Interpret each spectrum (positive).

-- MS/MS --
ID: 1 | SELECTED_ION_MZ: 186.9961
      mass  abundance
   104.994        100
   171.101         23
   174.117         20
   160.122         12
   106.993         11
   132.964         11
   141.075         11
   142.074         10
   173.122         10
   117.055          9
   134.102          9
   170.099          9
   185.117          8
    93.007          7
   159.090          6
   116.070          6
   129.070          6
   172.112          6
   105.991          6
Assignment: Mass differences fit 3 H2O to 132.964. Observed at 10.6 min.

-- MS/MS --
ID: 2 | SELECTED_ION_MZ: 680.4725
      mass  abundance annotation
   269.004        100
   551.332         92 C34H48O4P+
   495.269         86 C30H40O4P+
   607.396         84 C38H56O4P+
   663.457         63 C42H64O4P+
   439.208         42 C26H32O4P+
   664.461         42
   608.394         40
   496.275         39
   552.338         38
   519.266         31
   186.999         27
   497.272         20
   440.204         18
   553.331         17
   678.527         17
   270.005         15
   346.797         13
   439.252         13
   433.009         12
   336.929         11
   531.554         10
   194.197          9
   520.257          9
   178.128          9
   383.154          9
   413.924          9
   407.878          9
Assignment: Best ion formula, uncertain: C42H67NO4P+. Class: Organic phosphoric acids and derivatives. This scan alone may not settle the call. Observed at 10.5 min.

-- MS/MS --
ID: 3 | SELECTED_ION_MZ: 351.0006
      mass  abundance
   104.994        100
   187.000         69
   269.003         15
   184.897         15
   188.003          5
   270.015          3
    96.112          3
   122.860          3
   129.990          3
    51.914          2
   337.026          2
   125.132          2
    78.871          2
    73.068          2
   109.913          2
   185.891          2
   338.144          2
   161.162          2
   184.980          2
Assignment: Reads as salt cluster ion (C8H12O8Na5+). Observed at 10.5 min.

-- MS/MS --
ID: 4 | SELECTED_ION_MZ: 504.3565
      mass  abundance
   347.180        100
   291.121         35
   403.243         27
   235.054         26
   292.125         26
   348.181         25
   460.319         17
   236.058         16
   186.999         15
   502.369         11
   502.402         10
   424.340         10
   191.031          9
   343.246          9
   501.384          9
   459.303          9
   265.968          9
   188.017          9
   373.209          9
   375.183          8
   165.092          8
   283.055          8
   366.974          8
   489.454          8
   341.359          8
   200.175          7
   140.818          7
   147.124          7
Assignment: Best ion formula, uncertain: C32H46N3O2+. Much of the strong signal is not assigned to this ion. Observed at 10.1 min.

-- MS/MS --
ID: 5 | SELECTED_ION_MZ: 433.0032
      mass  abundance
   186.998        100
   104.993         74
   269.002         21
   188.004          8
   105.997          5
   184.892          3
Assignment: Reads as salt cluster ion (C10H15O10Na6+). Observed at 10.6 min.

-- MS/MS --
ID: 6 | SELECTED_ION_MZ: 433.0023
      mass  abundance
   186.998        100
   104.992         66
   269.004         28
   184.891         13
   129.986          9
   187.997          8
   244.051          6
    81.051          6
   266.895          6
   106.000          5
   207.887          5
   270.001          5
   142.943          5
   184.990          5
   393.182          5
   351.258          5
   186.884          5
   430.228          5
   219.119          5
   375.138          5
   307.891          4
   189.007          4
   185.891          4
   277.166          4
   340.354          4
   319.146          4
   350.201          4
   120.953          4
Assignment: Reads as salt cluster ion (C10H15O10Na6+). This scan alone may not settle the call. Observed at 10.5 min.

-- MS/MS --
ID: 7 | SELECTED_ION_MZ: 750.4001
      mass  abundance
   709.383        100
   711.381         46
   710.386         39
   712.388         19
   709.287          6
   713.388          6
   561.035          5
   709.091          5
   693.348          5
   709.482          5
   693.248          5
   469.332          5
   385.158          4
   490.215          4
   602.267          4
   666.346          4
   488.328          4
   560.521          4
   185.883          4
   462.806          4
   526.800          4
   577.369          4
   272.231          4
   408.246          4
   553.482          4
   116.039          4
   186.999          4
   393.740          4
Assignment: Tentative formulas, best first: C39H60NO13+ (71% of fragment height). Observed at 10.1 min.

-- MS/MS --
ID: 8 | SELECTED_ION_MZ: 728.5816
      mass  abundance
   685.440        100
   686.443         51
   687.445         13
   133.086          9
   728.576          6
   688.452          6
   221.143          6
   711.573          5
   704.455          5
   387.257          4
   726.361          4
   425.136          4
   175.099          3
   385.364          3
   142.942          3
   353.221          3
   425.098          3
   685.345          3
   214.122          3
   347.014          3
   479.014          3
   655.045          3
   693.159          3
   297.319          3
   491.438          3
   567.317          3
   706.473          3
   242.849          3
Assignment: Best ion formula, uncertain: C38H82NO11+. Much of the strong signal is not assigned to this ion. Observed at 10.2 min.

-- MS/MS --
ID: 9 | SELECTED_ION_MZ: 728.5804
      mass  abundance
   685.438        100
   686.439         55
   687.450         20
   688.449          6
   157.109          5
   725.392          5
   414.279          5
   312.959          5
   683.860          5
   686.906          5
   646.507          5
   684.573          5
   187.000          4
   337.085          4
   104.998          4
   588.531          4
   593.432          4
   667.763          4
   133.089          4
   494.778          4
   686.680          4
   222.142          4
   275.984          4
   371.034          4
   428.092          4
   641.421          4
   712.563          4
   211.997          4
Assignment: Best ion formula, uncertain: C38H82NO11+. Much of the strong signal is not assigned to this ion. Observed at 10.2 min.

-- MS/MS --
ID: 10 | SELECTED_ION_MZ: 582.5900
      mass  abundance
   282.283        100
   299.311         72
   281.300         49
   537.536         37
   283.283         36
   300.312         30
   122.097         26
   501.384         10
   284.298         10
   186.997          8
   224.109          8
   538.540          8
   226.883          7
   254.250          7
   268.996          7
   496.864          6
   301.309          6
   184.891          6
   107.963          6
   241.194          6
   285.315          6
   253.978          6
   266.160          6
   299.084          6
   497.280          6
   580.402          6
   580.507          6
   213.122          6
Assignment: Best ion formula, uncertain: C36H76N3O2+. This scan alone may not settle the call. Much of the strong signal is not assigned to this ion. Observed at 10.1 min.

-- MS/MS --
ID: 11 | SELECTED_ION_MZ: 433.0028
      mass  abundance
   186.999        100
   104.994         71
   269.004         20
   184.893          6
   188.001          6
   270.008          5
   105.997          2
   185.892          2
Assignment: Reads as salt cluster ion (C10H15O10Na6+). This scan alone may not settle the call. Observed at 10.6 min.

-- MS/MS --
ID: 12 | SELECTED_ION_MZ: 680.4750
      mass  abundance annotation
   495.269        100 C30H40O4P+
   551.332         97 C34H48O4P+
   608.394         60
   607.397         57 C38H56O4P+
   552.337         52
   663.460         49 C42H64O4P+
   496.272         43
   664.456         29 C41H63NO4P+
   439.205         23 C26H32O4P+
   519.267         22
   440.213         22
   186.996         12
   381.131         12
   609.405         11 C38H58O4P+
   665.463         10
   530.086          9
   225.044          9
   383.145          9 C22H24O4P+
   177.115          9
   427.228          9
   105.008          8
   294.005          8
   233.174          8
   500.144          8
   521.468          8 C37H61O+
   401.261          8
   269.005          8
   439.302          8
Assignment: Best ion formula, uncertain: C42H67NO4P+. Observed at 10.4 min.

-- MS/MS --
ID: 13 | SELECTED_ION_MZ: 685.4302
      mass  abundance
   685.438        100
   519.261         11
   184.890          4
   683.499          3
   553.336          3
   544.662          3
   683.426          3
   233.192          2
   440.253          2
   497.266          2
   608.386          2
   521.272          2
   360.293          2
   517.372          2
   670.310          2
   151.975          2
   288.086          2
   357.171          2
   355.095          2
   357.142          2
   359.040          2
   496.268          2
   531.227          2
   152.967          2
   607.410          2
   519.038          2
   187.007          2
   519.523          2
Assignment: Best ion formula, uncertain: C42H63NaO4P+. This ion alone may not settle the call. Observed at 10.4 min.

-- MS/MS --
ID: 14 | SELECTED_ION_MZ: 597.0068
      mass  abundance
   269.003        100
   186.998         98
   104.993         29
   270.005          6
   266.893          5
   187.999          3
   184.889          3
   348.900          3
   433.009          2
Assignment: Reads as salt cluster ion (C14H21O14Na8+). Observed at 10.6 min.

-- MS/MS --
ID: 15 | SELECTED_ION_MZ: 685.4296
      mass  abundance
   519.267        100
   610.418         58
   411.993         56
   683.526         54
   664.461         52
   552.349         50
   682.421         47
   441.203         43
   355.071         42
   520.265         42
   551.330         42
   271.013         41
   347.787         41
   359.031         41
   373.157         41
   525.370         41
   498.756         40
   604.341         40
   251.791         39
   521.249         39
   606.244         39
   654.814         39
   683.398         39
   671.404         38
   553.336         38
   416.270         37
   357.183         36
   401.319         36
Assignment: Best ion formula, uncertain: C42H63NaO4P+. This ion alone may not settle the call. Observed at 10.5 min.

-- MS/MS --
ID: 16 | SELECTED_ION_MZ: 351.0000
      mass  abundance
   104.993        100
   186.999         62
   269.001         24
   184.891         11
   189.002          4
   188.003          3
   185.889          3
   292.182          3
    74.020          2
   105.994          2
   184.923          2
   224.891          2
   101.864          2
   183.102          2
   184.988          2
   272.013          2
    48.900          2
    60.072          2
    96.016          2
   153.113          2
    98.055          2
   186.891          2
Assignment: Reads as salt cluster ion (C8H12O8Na5+). This scan alone may not settle the call. Observed at 10.5 min.

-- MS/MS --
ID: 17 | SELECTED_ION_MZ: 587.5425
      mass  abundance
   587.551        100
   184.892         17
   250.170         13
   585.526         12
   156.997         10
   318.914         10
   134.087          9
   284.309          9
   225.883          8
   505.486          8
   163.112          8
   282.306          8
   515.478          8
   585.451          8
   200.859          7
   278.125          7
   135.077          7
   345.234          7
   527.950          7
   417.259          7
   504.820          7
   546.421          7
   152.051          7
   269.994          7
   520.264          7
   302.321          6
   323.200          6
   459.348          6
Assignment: Best ion formula, uncertain: C36H72N2NaO2+. This ion alone may not settle the call. Observed at 10.4 min.

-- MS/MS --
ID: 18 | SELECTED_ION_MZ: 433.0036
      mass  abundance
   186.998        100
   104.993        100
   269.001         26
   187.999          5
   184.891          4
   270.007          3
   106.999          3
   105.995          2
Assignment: Reads as salt cluster ion (C10H15O10Na6+). Observed at 10.6 min.

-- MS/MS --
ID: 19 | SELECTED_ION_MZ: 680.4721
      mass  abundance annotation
   551.330        100 C34H48O4P+
   495.265         81 C30H40O4P+
   607.392         66 C38H56O4P+
   663.455         55 C42H64O4P+
   552.331         50
   608.397         43
   439.202         41 C26H32O4P+
   664.457         41 C41H63NO4P+
   496.278         36
   519.262         29
   498.291         13
   665.467         12
   677.454         10
   332.866         10
   524.273          9
   458.036          8
   295.965          8
   609.397          8
   429.080          8
   310.017          7
   597.012          7
   288.055          7
   666.453          7
   677.496          7
   327.088          7
   384.144          7
   481.815          7
   497.270          7
Assignment: Best ion formula, uncertain: C42H67NO4P+. Observed at 10.4 min.

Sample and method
Mass spectrometer: impact
Extract: carbon solid-phase filter
Method: injection 20 uL
Material: sea surface water
Title: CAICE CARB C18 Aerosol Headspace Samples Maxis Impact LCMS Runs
